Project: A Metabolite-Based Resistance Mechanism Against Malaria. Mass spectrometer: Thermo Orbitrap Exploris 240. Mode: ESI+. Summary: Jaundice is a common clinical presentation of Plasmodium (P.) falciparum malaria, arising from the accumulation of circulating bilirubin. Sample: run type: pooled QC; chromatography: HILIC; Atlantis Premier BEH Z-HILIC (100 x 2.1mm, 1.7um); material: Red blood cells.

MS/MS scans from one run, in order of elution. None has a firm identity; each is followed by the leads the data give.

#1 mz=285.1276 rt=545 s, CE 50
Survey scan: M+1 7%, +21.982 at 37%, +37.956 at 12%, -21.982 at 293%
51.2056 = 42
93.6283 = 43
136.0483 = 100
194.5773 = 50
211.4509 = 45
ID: Ion formula C8H18N6NaO4+; adduct and structure open. This ion alone may not settle the call. Much of the strong signal is not assigned to this ion.

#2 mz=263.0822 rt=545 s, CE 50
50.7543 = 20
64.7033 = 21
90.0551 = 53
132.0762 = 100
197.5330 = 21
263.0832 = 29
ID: Ion formula C8H20KN2O3S+; adduct and structure open. This ion alone may not settle the call. Much of the strong signal is not assigned to this ion. The spectrum may be mixed.

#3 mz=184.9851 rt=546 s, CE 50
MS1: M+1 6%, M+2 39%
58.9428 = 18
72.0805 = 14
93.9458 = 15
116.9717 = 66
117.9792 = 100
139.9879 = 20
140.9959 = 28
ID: Likely inorganic or metal-containing ion. Confidence 0.80.

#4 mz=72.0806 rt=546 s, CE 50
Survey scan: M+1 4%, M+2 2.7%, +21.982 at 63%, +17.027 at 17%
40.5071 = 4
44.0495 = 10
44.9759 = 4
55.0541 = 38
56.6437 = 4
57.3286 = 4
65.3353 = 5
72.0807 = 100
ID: Precursor loses NH3 to 55.0541, C2H4 to 44.0495. Ion C4H10N+, likely [M+H]+ of C4H9N; structure open. Confidence 0.83.
Chance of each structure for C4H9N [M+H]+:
- Pyrrolidine, C1CCNC1, p=0.18
- not listed, p=0.82

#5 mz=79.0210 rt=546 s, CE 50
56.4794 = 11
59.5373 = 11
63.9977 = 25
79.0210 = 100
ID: Likely Dimethyl sulfoxide, C[S+](C)[O-] (C2H6OS, [M+H]+). A better scan would help confirm this. Confidence 0.74.
Chance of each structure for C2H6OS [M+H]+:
- Dimethyl sulfoxide, C[S+](C)[O-], p=0.74
- 2-Mercaptoethanol, OCCS, p=0.10
- CC[SH]=O, p=0.03
- not listed, p=0.13

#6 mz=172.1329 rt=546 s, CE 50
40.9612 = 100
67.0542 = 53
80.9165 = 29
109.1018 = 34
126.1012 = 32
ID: Ion formula C9H18NO2+; adduct and structure open. Much of the strong signal is not assigned to this ion. The spectrum may be mixed.

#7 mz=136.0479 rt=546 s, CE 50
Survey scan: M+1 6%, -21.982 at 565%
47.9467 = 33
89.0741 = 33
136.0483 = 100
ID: Ion formula C4H7N3NaO+; adduct and structure open. This ion alone may not settle the call.

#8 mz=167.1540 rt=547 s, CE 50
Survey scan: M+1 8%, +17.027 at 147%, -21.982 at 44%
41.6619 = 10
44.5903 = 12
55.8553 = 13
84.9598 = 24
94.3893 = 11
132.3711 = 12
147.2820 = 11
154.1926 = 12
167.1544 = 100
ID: Ion formula C10H19N2+; adduct and structure open. A better scan would help confirm this. Much of the strong signal is not assigned to this ion.
